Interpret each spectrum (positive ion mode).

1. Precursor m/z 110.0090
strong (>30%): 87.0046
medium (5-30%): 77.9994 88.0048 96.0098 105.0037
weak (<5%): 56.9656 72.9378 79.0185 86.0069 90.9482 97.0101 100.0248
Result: Reads as magnesium adduct ion (MgC3H4NO2+). Elutes at 1.7 min.

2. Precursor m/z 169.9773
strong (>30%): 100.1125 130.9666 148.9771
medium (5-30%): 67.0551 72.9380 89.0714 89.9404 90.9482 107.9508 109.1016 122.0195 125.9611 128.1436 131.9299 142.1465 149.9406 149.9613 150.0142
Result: Reads as iron adduct ion (FeC4H6N2O2+). Elutes at 1.7 min.

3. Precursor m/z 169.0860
strong (>30%): 81.0705 [C6H9+ (C3H4O3 lost)] 95.0861 [C7H11+ (C2H2O3 lost)] 109.0652 [C7H9O+ (C2H4O2 lost)] 111.0443 [C6H7O2+ (C3H6O lost)] 123.0807 [C8H11O+ (CH2O2 lost)] 125.1074 128.0194 146.0299 169.0861 [precursor]
medium (5-30%): 79.0549 [C6H7+ (C3H6O3 lost)] 84.9603 88.9531 100.1125 109.0289 [C6H5O2+ (C3H8O lost)] 128.9713 141.0546 [C7H9O3+ (C2H4 lost)] 146.9816 151.0754 [C9H11O2+ (H2O lost)]
Result: C9H13O3+; most likely C9H12O3 as [M+H]+. No structure assigned. Elutes at 1.8 min.

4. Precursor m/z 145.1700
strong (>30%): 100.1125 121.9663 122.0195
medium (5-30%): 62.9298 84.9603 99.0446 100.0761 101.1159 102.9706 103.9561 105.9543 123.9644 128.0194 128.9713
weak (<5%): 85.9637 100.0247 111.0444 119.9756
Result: C8H21N2+; most likely C8H20N2 as [M+H]+. No structure assigned. Some main peaks are unassigned, so the spectrum may be mixed. Elutes at 1.8 min.

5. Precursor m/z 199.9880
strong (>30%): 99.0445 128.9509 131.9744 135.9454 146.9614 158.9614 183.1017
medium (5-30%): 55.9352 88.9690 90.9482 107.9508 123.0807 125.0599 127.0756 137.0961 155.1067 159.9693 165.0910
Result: Reads as iron adduct ion (FeC5H8N2O3+). Elutes at 1.8 min.

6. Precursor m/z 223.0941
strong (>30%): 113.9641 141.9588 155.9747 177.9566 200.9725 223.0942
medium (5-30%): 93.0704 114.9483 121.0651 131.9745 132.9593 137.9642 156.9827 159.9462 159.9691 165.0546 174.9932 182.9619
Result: The ion is C10H16NaO4+. This ion alone may not settle the call. Some main peaks are unassigned, so the spectrum may be mixed. Elutes at 1.8 min.

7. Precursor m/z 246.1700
strong (>30%): 124.0870 183.1016 [C10H15O3+ (C2H9NO lost)] 224.9273
medium (5-30%): 85.0653 [C5H9O+] 86.0971 123.0806 [C8H11O+] 125.0599 [C7H9O2+] 137.0961 [C9H13O+] 154.1202 161.1320 165.0910 [C10H13O2+ (C2H11NO2 lost)] 167.1067 [C10H15O2+ (C2H9NO2 lost)] 169.0615 184.1052 193.8548 203.1551 206.9172 246.1700 [precursor]
Result: C12H24NO4+; most likely C12H20O4 as [M+NH4]+. No structure assigned. Elutes at 1.8 min.

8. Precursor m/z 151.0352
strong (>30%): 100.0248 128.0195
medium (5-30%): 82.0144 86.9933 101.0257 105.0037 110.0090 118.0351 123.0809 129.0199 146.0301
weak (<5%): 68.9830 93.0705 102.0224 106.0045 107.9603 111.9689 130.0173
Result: Reads as magnesium adduct ion (MgC5H7N2O2+). Elutes at 1.9 min.

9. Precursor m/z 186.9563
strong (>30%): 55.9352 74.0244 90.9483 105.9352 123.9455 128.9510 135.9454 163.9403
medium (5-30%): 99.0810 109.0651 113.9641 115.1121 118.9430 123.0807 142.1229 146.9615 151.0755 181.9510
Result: Reads as inorganic or metal-containing ion. Elutes at 1.9 min.

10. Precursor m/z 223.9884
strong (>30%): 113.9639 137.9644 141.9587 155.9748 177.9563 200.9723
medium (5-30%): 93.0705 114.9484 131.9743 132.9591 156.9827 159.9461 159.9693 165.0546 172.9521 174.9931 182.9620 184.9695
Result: Reads as inorganic or metal-containing ion. Elutes at 1.9 min.

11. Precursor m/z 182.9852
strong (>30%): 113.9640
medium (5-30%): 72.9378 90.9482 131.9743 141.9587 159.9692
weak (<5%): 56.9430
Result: Reads as inorganic or metal-containing ion. Elutes at 1.9 min.

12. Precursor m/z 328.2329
strong (>30%): 89.0603 [C4H9O2+] 133.0861 [C6H13O3+] 283.1751 [C12H27O7+ (C2H7N lost)]
medium (5-30%): 90.0636 134.0897 177.1124 [C8H17O4+] 239.1485 264.8728 284.1780 328.2332 [precursor]
weak (<5%): 74.0967 87.0446 103.0483 186.8181 195.1226 208.8832 226.8945 316.0870
Result: Tentatively CCOCCOCCOCCOCCOCCOCCO (C14H30O7, [M+NH4]+). Elutes at 1.9 min.
Candidates for C14H30O7 [M+NH4]+, with the chance of each: CCOCCOCCOCCOCCOCCOCCO, p=0.61 | something else, p=0.39

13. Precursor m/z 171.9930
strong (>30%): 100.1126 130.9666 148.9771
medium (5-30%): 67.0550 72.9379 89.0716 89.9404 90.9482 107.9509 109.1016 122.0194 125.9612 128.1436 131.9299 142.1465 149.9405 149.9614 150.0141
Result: Reads as inorganic or metal-containing ion. Elutes at 1.9 min.

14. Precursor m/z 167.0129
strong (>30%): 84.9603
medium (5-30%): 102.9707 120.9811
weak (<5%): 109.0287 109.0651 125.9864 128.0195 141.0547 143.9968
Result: Reads as inorganic or metal-containing ion. Elutes at 2.0 min.

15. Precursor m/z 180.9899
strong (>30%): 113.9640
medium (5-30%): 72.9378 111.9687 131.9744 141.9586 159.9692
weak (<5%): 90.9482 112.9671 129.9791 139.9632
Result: Reads as inorganic or metal-containing ion. Elutes at 2.0 min.

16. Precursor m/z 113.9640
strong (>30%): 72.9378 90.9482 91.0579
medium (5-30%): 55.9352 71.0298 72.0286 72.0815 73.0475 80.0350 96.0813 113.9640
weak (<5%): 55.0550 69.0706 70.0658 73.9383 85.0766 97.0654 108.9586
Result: Reads as iron adduct ion (FeC2H4NO+). Elutes at 2.0 min.

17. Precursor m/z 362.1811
strong (>30%): 123.0444 [C7H7O2+] 137.0599 [C8H9O2+] 155.0703 [C8H11O3+] 165.0914 [C10H13O2+] 183.0654 [C9H11O4+]
medium (5-30%): 70.9283 85.0291 [C4H5O2+] 91.8873 95.0497 [C6H7O+] 103.9768 133.0649 [C9H9O+] 140.0468 174.1712 181.0496 [C9H9O4+] 183.1018 [C10H15O3+] 184.0690 256.1370 289.0944
Result: C16H28NO8+; most likely C16H24O8 as [M+NH4]+. No structure assigned. Elutes at 2.0 min.

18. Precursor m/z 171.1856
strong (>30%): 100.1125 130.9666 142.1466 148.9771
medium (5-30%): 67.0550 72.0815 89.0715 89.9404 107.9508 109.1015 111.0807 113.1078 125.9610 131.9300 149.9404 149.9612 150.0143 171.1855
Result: The ion is C10H23N2+. This scan alone may not settle the call. Some main peaks are unassigned, so the spectrum may be mixed. Elutes at 2.0 min.

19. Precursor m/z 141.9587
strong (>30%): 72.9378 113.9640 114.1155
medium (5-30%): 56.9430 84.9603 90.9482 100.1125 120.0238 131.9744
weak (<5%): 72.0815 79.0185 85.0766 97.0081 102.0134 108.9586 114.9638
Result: Reads as inorganic or metal-containing ion. Elutes at 2.1 min.

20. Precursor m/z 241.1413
strong (>30%): 241.1410 [precursor]
medium (5-30%): 123.0807 [C8H11O+] 181.0836 [C8H14NaO3+ (C3H8O lost)]
weak (<5%): 71.9309 81.8788 91.8869 95.0497 [C6H7O+] 98.9845 99.0444 [C5H7O2+] 109.0652 [C7H9O+] 135.0806 [C9H11O+] 143.1070 [C8H15O2+ (C3H7NaO2 lost)] 163.0944 182.0870 196.9441 207.1381 210.8536
Result: Ion formula probably C11H22NaO4+. Elutes at 2.1 min.
Candidates for C11H22O4 [M+Na]+, with the chance of each: 4-methoxy-2,4-dimethyl-6-propan-2-yloxyoxan-3-ol, COC1(C)CC(OC(C)C)OC(C)C1O, p=0.05 | 2-(hydroxymethyl)-4,5-dimethyl-6-propan-2-yloxyoxan-3-ol, CC(C)OC1OC(CO)C(O)C(C)C1C, p=0.05 | something else, p=0.90

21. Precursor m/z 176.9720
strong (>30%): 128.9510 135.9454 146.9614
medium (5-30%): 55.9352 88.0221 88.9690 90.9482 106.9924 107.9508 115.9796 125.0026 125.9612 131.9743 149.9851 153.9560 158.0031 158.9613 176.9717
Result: Reads as inorganic or metal-containing ion. Elutes at 2.1 min.

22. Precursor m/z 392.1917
strong (>30%): 149.0234 [C8H5O3+]
medium (5-30%): 57.0707 [C4H9+] 71.0863 [C5H11+] 150.0268 162.0635 167.0340 [C8H7O4+] 185.0809 [C9H13O4+]
weak (<5%): 72.0897 134.0686 153.0549 161.0599 [C10H9O2+] 186.0840 193.0866 194.0897 206.9027
Result: Ion formula probably C17H30NO9+. Elutes at 2.1 min.

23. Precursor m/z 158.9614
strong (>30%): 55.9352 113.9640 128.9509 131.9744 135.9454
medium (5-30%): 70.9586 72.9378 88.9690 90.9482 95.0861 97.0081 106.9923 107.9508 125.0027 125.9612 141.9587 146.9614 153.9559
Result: Reads as inorganic or metal-containing ion. Elutes at 2.1 min.

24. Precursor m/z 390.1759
strong (>30%): 149.0234 [C8H5O3+] 161.0598 [C10H9O2+]
medium (5-30%): 57.0707 [C4H9+] 71.0863 [C5H11+] 133.0650 [C9H9O+] 162.0630 167.0340 [C8H7O4+] 193.0860 [C11H13O3+]
weak (<5%): 105.0703 150.0267 194.0893 211.0966 [C11H15O4+]
Result: Tentatively Syringin, COc1cc(C=CCO)cc(OC)c1OC1OC(CO)C(O)C(O)C1O or a related isomer (C17H24O9, [M+NH4]+). Elutes at 2.1 min.
Candidates for C17H24O9 [M+NH4]+, with the chance of each: Syringin, COc1cc(C=CCO)cc(OC)c1OC1OC(CO)C(O)C(O)C1O, p=0.55 | COc1ccc(C=CCO)c(OC)c1OC1OC(CO)C(O)C(O)C1O, p=0.04 | C=CC(O)c1cc(OC)c(OC2OC(CO)C(O)C(O)C2O)c(OC)c1, p=0.03 | something else, p=0.38

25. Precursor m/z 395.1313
strong (>30%): 395.1313 [precursor]
medium (5-30%): 59.9172 125.0002 131.1506 232.0707 [C11H13NaO4+•] 233.0782 [C11H14NaO4+] 287.3165 318.1032 348.7836
Result: Tentatively Syringin, COc1cc(C=CCO)cc(OC)c1OC1OC(CO)C(O)C(O)C1O or a related isomer (C17H24O9, [M+Na]+). Elutes at 2.1 min.
Candidates for C17H24O9 [M+Na]+, with the chance of each: Syringin, COc1cc(C=CCO)cc(OC)c1OC1OC(CO)C(O)C(O)C1O, p=0.35 | something else, p=0.65

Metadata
Source: Homo sapiens
MS platform: Q Exactive
Study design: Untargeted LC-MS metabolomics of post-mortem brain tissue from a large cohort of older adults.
Material: brain tissue
Study: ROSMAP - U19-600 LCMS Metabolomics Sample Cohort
